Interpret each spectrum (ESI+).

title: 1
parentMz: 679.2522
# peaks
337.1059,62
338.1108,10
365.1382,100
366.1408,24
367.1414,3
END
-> Ranked ion formulas (unconfirmed): C29H43O18+ (score 0.24, explains 100%). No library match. RT 7 s.

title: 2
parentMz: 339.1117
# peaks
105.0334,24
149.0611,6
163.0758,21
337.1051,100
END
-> [M+Na]+ of C18H18O5; best candidate, uncertain: Diethylene glycol dibenzoate, O=C(OCCOCCOC(=O)c1ccccc1)c1ccccc1. What was isolated is the M+2 isotope of that ion. RT 11 s.

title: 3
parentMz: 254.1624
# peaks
70.0643,5 = C4H8N+ (loss of C7H12N4O2)
98.0600,10 = C5H8NO+ (loss of C6H12N4O)
125.0715,19 = C6H9N2O+ (loss of C5H11N3O)
137.0715,6 = C7H9N2O+ (loss of C4H11N3O)
140.0679,4
167.1188,27 = C9H15N2O+ (loss of C2H5N3O)
194.1296,5 = C10H16N3O+ (loss of CH4N2O)
195.1140,100 = C10H15N2O2+ (loss of CH5N3)
196.1165,9
254.1621,13 = C11H20N5O2+ (precursor)
END
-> Tentatively Verpacamide A, NC(N)=NCCCC1NC(=O)C2CCCN2C1=O or a related isomer (C11H19N5O2, [M+H]+). Class: Carboxylic acids and derivatives. RT 16 s.
Chance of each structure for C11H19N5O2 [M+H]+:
  Verpacamide A, NC(N)=NCCCC1NC(=O)C2CCCN2C1=O (0.68)
  something else (0.32)

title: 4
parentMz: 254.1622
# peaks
70.0650,4
98.0599,10 = C5H8NO+ (loss of C6H12N4O)
125.0715,21 = C6H9N2O+ (loss of C5H11N3O)
137.0694,7
167.1190,28 = C9H15N2O+ (loss of C2H5N3O)
194.1297,6 = C10H16N3O+ (loss of CH4N2O)
195.1141,100 = C10H15N2O2+ (loss of CH5N3)
196.1171,7
254.1631,11 = C11H20N5O2+ (precursor)
END
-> Tentatively Verpacamide A, NC(N)=NCCCC1NC(=O)C2CCCN2C1=O or a related isomer (C11H19N5O2, [M+H]+). Class: Carboxylic acids and derivatives. RT 18 s.
Chance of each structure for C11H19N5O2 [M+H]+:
  Verpacamide A, NC(N)=NCCCC1NC(=O)C2CCCN2C1=O (0.67)
  something else (0.33)

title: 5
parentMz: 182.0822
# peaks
91.0541,100 = C7H7+ benzyl/tropylium
92.0567,9
95.0488,63 = C6H7O+ (piece *c1ccc(O)cc1)
96.0537,8
105.0458,8
107.0488,11 = C7H7O+ hydroxybenzyl
108.0830,5 = C7H10N+ (loss of C2H2O3)
110.0328,16
119.0490,52 = C8H7O+ (loss of CH5NO2)
120.0496,6
122.0607,10 = C7H8NO+ (loss of C2H4O2)
123.0165,5
123.0444,58 = C7H7O2+ (loss of C2H5NO)
124.0470,8
135.0294,5
136.0406,7 = C7H6NO2+ (loss of C2H6O)
136.0764,75 = C8H10NO+ tyrosine immonium
137.0833,14
138.0544,15 = C7H8NO2+ (loss of C2H4O)
140.0448,6
147.0468,7
148.0415,49 = C8H6NO2+ (loss of CH6O)
149.0380,7
153.0405,7
155.0597,7
166.0492,11 = C8H8NO3+ (loss of CH4)
167.0462,8
180.0882,20
END
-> Likely Tyrosine, NC(Cc1ccc(O)cc1)C(=O)O (C9H11NO3, [M+H]+). Class: Carboxylic acids and derivatives. RT 23 s.
Chance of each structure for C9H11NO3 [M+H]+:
  Tyrosine, NC(Cc1ccc(O)cc1)C(=O)O (0.84)
  something else (0.16)

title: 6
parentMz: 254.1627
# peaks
70.0646,4
98.0599,9 = C5H8NO+ (loss of C6H12N4O)
125.0712,21 = C6H9N2O+ (loss of C5H11N3O)
167.1188,27 = C9H15N2O+ (loss of C2H5N3O)
194.1296,4 = C10H16N3O+ (loss of CH4N2O)
195.1140,100 = C10H15N2O2+ (loss of CH5N3)
196.1171,9
254.1625,10 = C11H20N5O2+ (precursor)
END
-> Tentatively Verpacamide A, NC(N)=NCCCC1NC(=O)C2CCCN2C1=O or a related isomer (C11H19N5O2, [M+H]+). Class: Carboxylic acids and derivatives. RT 25 s.
Chance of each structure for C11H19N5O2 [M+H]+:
  Verpacamide A, NC(N)=NCCCC1NC(=O)C2CCCN2C1=O (0.68)
  something else (0.32)

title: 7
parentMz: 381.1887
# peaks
86.0962,13 = C5H12N+
126.0554,10 = C6H8NO2+
127.0403,7 = C6H7O3+
132.1025,25 = C6H14NO2+
138.0544,24 = C7H8NO2+
150.0933,10 = C9H12NO+
155.1183,12 = C8H15N2O+
156.0664,7 = C7H10NO3+
168.0663,11 = C8H10NO3+
173.1288,25 = C8H17N2O2+
186.0786,13 = C8H12NO4+ (loss of C7H17NO5)
197.1288,7 = C10H17N2O2+ (loss of C5H12O7)
201.1252,23 = C9H17N2O3+ (loss of C6H12O6)
204.0877,20 = C8H14NO5+ (loss of C7H15NO4)
210.1143,17
216.1250,11 = C10H18NO4+ (loss of C5H11NO5)
219.1361,18 = C9H19N2O4+ (loss of C6H10O5)
251.1402,18 = C13H19N2O3+ (loss of C2H10O6)
258.1367,17 = C12H20NO5+ (loss of C3H9NO4)
263.1433,9 = C14H19N2O3+ (loss of CH10O6)
279.1377,11 = C14H19N2O4+ (loss of CH10O5)
281.1512,15 = C14H21N2O4+ (loss of CH8O5)
283.0624,6
297.1454,100 = C14H21N2O5+ (loss of CH8O4)
298.1487,12
309.1436,12
327.1570,18 = C15H23N2O6+ (loss of 3 H2O)
345.1638,15 = C15H25N2O7+ (loss of 2 H2O)
END
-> Likely formula C15H28N2O9 ([M+H]+, ion C15H29N2O9+). Class: Carboxylic acids and derivatives. RT 34 s.

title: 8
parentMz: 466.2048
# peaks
86.0963,7 = C5H12N+
108.0459,9 = C6H6NO+
116.0717,9 = C5H10NO2+
140.0730,10 = C7H10NO2+
143.1178,25 = C7H15N2O+
149.0615,6 = C9H9O2+
156.0672,9 = C7H10NO3+
174.0800,17
212.1310,8 = C11H18NO3+
221.1294,100 = C12H17N2O2+
222.1332,13
227.1046,14 = C10H15N2O4+
233.1299,8 = C13H17N2O2+
241.1047,17 = C7H17N2O7+
242.1017,32
249.0852,10
249.1244,18 = C13H17N2O3+
251.1398,34 = C13H19N2O3+
261.1226,6
269.1509,38 = C13H21N2O4+ (loss of C5H11NO7)
270.1538,7
279.1369,13
287.1639,7
301.0706,8
325.1402,9 = C15H21N2O6+ (loss of C3H11NO5)
382.1628,27 = C17H24N3O7+ (loss of CH8O4)
412.1684,6
430.1789,6
END
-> Best ion formula, uncertain: C18H32N3O11+. RT 34 s.

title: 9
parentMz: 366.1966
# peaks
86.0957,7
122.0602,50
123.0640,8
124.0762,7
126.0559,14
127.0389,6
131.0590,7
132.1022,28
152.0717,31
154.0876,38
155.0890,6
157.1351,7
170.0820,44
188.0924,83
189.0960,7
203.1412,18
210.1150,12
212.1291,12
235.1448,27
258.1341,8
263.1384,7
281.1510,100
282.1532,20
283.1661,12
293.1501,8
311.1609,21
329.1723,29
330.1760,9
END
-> By mass alone: 86.0957 C5H12N+. No formula scored well. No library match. RT 39 s.

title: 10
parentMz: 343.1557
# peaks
70.0631,5
105.0337,73 = C7H5O+
106.0378,9
128.0708,3
163.0767,100 = C10H11O2+ (loss of C10H12O3)
164.0808,13
169.1356,7
END
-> [M+H]+ of C20H22O5; best candidate, uncertain: Di(propylene glycol) dibenzoate, CC(COCC(C)OC(=O)c1ccccc1)OC(=O)c1ccccc1. Class: Benzene and substituted derivatives. RT 41 s.
Chance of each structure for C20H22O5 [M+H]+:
  Di(propylene glycol) dibenzoate, CC(COCC(C)OC(=O)c1ccccc1)OC(=O)c1ccccc1 (0.61)
  2-(2-benzoyloxypropoxy)propyl benzoate, CC(COC(=O)c1ccccc1)OCC(C)OC(=O)c1ccccc1 (0.11)
  3-(3-benzoyloxypropoxy)propyl benzoate, O=C(OCCCOCCCOC(=O)c1ccccc1)c1ccccc1 (0.10)
  2-(1-benzoyloxypropan-2-yloxy)propyl benzoate, CC(COC(=O)c1ccccc1)OC(C)COC(=O)c1ccccc1 (0.09)
  something else (0.09)

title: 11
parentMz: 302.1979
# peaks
81.0700,14 = C6H9+
84.0800,8 = C5H10N+
95.0828,5
101.0220,3
102.0910,100 = C5H12NO+
103.0943,10
123.1171,30 = C9H15+ (loss of C6H13NO5)
124.1204,4
128.1058,10 = C7H14NO+ (loss of C8H14O4)
169.0179,3
184.1707,4
187.0290,4
205.0395,3
302.1986,20 = C15H28NO5+ (precursor)
END
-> [M+H]+ of C15H27NO5; best candidate, uncertain: CC1(C)CC(OC(=O)CCC(=O)O)CC(C)(C)N1CCO. RT 43 s.
Chance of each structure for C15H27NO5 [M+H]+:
  CC1(C)CC(OC(=O)CCC(=O)O)CC(C)(C)N1CCO (0.65)
  CC1(C)CC(O)CC(C)(C)N1CCOC(=O)CCC(=O)O (0.05)
  CCON1C(C)(C)CC(OC(=O)CCC(=O)O)CC1(C)C (0.04)
  CC(O)N1C(C)(C)CC(OC(=O)CCC(=O)O)CC1(C)C (0.03)
  something else (0.23)

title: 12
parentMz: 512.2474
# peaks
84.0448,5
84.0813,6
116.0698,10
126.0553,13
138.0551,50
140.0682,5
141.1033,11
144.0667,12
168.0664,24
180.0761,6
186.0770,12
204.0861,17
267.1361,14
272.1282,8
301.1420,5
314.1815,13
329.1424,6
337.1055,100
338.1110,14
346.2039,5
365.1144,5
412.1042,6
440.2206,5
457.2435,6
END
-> By mass alone: 116.0698 C5H10NO2+, 84.0813 C5H10N+. No formula scored well. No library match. RT 46 s.

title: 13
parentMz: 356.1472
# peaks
70.0650,14 = C4H8N+
84.0437,32 = C4H6NO+
102.0545,26 = C4H8NO2+
105.0342,10 = C7H5O+
116.0708,100 = C5H10NO2+
117.0748,6
129.0652,7 = C5H9N2O2+
163.0799,5
167.0824,33 = C8H11N2O2+ (loss of C7H11NO5)
178.0766,3
181.1030,3
195.0762,17 = C9H11N2O3+ (loss of C6H11NO4)
196.0820,3
213.0880,17 = C9H13N2O4+ (loss of C6H9NO3)
227.1047,15 = C10H15N2O4+ (loss of C5H7NO3)
241.0837,5 = C10H13N2O5+ (loss of C5H9NO2)
END
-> Likely formula C15H21N3O7 ([M+H]+, ion C15H22N3O7+). RT 46 s.
Chance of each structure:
  Glu-Glu-Pro, NC(CCC(=O)O)C(=O)NC(CCC(=O)O)C(=O)N1CCCC1C(=O)O as [M+H-H2O]+ (0.18)
  O=C(O)CCC(NC(=O)C1CCC(=O)N1)C(=O)N1CCCC1C(=O)O as [M+H]+ (in silico) (0.13)
  something else (0.69)

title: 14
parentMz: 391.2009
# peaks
84.0795,24 = C5H10N+
91.0548,24 = C7H7+
129.1023,27 = C6H13N2O+
130.0880,30 = C6H12NO2+
131.0680,8
147.1119,19 = C6H15N2O2+
157.0788,15
164.1087,22 = C10H14NO+
175.0884,94 = C10H11N2O+
176.0894,12
186.1109,8
196.1012,10
196.1355,13 = C11H18NO2+ (loss of C8H9N3O3)
203.0828,100 = C11H11N2O2+ (loss of C8H16N2O3)
204.0854,15
212.1287,26 = C11H18NO3+ (loss of C8H9N3O2)
230.1405,94 = C11H20NO4+ (loss of C8H7N3O)
231.1461,10
232.1203,9 = C10H18NO5+ (loss of C9H9N3)
245.0936,91 = C13H13N2O3+ (loss of C6H14N2O2)
246.0973,14
248.1511,10 = C11H22NO5+ (loss of C8H5N3)
307.1653,14 = C16H23N2O4+ (loss of C3H4N2O)
309.1812,22 = C16H25N2O4+ (loss of C3H2N2O)
339.1935,10
355.1874,45
357.2053,11
391.1983,42 = C19H27N4O5+ (precursor)
END
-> Likely formula C19H26N4O5 ([M+H]+, ion C19H27N4O5+). RT 48 s.
Chance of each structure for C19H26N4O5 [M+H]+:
  NCCCCC(NC(=O)CC1NC(=O)C(Cc2ccccc2)NC1=O)C(=O)O (in silico) (0.15)
  something else (0.85)

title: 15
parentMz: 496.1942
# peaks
130.0654,5 = C9H8N+
132.0815,4 = C9H10N+
144.0822,13 = C10H10N+
156.0827,10 = C11H10N+
159.0916,4
170.0602,7 = C11H8NO+
172.0610,4
180.0833,3
185.0588,5
188.0704,4
210.0887,3
211.0959,3
230.1386,6 = C11H20NO4+
240.1027,9 = C15H14NO2+
258.1149,22 = C15H16NO3+
276.1269,9 = C15H18NO4+
285.1295,5
303.1332,10
317.1136,13 = C16H17N2O5+ (loss of C6H13NO5)
337.1063,100
338.1093,12
395.1248,4
460.1694,7 = C22H26N3O8+ (loss of 2 H2O)
END
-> Best ion formula, uncertain: C22H30N3O10+. RT 57 s.

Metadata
Sample origin: Homo sapiens
Instrument: maXis
Preparation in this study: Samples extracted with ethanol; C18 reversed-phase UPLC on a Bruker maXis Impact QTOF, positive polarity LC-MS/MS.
Material: feces
Method: C18 RP-UPLC maXis Impact positive mode
Clinical group: healthy late preterm infant
